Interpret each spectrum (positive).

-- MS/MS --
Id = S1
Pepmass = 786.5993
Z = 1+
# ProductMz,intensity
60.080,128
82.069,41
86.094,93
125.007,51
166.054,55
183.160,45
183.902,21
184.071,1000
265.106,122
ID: The ion is C44H85NO8P+. Observed at 2030 s.

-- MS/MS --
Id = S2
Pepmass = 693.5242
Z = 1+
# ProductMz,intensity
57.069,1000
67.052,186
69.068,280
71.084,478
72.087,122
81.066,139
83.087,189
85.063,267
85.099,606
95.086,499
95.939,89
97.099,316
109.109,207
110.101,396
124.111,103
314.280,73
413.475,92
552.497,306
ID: Ion formula probably C37H75NO8P+. The selected precursor is its M+1 isotope peak. Observed at 1744 s.

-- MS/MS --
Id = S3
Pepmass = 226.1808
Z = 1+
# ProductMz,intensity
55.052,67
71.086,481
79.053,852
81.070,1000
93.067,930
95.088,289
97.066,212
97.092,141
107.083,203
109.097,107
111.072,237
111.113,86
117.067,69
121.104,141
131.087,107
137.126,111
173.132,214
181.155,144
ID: The ion is C13H24NO2+. Observed at 1760 s.

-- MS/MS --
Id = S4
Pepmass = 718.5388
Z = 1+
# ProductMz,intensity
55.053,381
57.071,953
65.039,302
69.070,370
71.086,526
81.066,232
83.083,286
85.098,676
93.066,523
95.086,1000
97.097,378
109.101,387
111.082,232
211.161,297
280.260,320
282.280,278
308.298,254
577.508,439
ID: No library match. No confident formula. Small ions: 109.101 C8H13+, 95.086 C7H11+, 69.070 C5H9+, 55.053 C4H7+. Observed at 1782 s.

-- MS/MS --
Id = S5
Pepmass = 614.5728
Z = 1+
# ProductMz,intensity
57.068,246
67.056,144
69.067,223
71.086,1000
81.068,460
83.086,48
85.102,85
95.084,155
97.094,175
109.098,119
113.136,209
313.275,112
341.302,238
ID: Ion formula probably C37H76NO5+. The call may need more than this one scan. Some main peaks are unassigned, so the spectrum may be mixed. Observed at 2024 s.

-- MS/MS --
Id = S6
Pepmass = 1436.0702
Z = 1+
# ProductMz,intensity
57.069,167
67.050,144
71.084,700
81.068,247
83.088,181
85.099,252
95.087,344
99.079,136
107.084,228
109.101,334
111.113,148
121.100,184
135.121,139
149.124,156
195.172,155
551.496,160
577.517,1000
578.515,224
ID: The ion is C78H153N2O16P2+. Another ion of the same compound would help confirm this. Some main peaks are unassigned, so the spectrum may be mixed. Observed at 2026 s.

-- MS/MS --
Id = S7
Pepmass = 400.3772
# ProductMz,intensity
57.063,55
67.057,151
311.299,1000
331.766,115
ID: Ion formula probably C24H50NO3+. This scan alone may not settle the call. Some main peaks are unassigned, so the spectrum may be mixed. Observed at 1863 s.

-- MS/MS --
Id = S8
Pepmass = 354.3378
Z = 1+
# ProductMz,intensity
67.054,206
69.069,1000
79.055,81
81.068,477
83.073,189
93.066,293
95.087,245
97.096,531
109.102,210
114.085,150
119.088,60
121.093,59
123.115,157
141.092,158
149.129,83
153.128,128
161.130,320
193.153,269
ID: Ion formula probably C22H44NO2+. Some main peaks are unassigned, so the spectrum may be mixed. Observed at 1751 s.

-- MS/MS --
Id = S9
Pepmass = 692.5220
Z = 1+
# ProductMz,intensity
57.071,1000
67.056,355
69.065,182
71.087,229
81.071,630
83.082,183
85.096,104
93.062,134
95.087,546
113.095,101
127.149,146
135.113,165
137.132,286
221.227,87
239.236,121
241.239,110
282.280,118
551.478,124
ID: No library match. No confident formula. Small ions: 137.132 C10H17+, 135.113 C5H15N2O2+. Observed at 2033 s.

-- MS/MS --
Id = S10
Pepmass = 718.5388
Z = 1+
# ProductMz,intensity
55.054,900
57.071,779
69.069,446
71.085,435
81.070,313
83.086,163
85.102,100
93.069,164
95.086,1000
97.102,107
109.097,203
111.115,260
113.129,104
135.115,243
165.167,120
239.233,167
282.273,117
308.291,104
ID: The ion is C39H77NO8P+. This scan alone may not settle the call. Observed at 2029 s.
Peaks: m/z 95.086 C7H11+; m/z 93.069 C7H9+; m/z 81.070 C6H9+; m/z 71.085 C5H11+; m/z 69.069 C5H9+; m/z 55.054 C4H7+

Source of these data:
Species: Vibrio cholerae
Acquired on: 6530A Q-TOF LC/MS
This injection: medium: Lysogeny Broth; strain: O1 El Tor A1552 smooth variant
Data set: Vibrio cholerae in planktonic and biofilm growth modes exposed to Ag nanoparticles
